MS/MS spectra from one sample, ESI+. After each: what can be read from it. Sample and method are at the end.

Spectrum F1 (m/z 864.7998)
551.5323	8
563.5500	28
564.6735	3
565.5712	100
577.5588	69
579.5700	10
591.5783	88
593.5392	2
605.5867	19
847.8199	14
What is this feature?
Ion formula probably C54H106NO6+. Retention 1713 s.

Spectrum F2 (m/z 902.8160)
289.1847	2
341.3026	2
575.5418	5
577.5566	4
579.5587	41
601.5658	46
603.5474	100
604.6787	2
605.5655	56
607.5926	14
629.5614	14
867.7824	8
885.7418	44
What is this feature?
Ion formula C57H108NO6+; adduct and structure open. Retention 1716 s.

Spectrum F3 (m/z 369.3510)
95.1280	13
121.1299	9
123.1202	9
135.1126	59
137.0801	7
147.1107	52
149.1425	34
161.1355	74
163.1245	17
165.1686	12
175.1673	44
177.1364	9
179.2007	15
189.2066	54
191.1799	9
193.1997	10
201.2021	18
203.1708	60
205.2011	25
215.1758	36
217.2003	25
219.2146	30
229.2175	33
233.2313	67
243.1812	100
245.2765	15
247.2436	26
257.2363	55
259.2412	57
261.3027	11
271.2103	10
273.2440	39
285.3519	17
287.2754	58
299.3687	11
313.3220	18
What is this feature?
Ion formula probably C27H45+. A better scan would help confirm this. Much of the strong signal is not assigned to this ion. Retention 1717 s.

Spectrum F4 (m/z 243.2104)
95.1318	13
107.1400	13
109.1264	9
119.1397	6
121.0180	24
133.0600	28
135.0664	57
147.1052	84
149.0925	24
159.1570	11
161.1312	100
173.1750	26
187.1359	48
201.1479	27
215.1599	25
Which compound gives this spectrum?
Ion formula C18H27+; adduct and structure open. A better scan would help confirm this. Much of the strong signal is not assigned to this ion. Retention 1719 s.

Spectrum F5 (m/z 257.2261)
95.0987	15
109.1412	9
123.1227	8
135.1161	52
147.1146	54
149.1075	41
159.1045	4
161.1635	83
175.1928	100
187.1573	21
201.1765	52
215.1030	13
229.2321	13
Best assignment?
Ion formula C19H29+; adduct and structure open. A better scan would help confirm this. Much of the strong signal is not assigned to this ion. Retention 1720 s.

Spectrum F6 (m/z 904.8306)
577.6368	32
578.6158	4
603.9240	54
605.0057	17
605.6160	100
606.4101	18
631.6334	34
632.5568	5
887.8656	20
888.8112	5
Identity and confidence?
Ion formula C57H110NO6+; adduct and structure open. A better scan would help confirm this. Retention 1722 s.

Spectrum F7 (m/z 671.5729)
95.0852	2
109.1011	3
135.1169	3
147.1171	5	C11H15+
149.1327	3
161.1328	4	C12H17+
175.1478	3
303.2297	99	C18H32NaO2+
369.3519	16	C27H45+
671.5746	100	precursor
Identity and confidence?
Tentatively the lipid CE 18:2 (C45H76O2, [M+Na]+). Retention 1724 s.

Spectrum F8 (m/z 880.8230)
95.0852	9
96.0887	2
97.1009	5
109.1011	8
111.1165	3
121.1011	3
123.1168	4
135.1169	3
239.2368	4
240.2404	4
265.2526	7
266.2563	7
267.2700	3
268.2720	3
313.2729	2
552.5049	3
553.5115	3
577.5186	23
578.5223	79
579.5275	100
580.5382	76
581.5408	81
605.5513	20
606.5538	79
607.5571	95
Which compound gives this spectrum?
Ion formula C55H108NO6+; adduct and structure open. The selected precursor is its M+2 isotope peak. Retention 1728 s.

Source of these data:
Sample origin: Homo sapiens
Mass spectrometer: LTQ Velos ETD
Material: blood plasma
Method: LC-MS/MS lipidomics positive mode
Clinical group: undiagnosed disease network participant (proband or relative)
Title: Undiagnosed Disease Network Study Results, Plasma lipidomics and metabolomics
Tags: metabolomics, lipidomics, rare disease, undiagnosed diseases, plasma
